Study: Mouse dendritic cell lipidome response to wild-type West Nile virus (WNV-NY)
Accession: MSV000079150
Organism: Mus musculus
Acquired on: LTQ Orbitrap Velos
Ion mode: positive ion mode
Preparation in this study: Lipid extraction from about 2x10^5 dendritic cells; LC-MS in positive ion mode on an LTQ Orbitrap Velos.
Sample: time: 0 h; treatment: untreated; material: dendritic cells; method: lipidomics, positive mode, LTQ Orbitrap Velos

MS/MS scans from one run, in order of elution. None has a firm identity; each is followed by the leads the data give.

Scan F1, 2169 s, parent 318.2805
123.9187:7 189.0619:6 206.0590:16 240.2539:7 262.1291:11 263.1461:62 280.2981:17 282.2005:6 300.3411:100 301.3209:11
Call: Tentative composition C21H36NO+. This scan alone may not settle the call. Some main peaks are unassigned, so the spectrum may be mixed.

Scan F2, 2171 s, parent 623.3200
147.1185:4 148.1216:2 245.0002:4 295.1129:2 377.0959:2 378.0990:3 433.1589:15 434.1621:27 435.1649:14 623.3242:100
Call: Tentative composition C33H51O7P2+. The selected precursor is its M+2 isotope peak. Estimated probability 0.65.

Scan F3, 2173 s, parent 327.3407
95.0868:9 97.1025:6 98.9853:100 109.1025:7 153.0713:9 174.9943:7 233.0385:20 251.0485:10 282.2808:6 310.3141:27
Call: Ion formula C20H43N2O+; adduct and structure open. This scan alone may not settle the call.
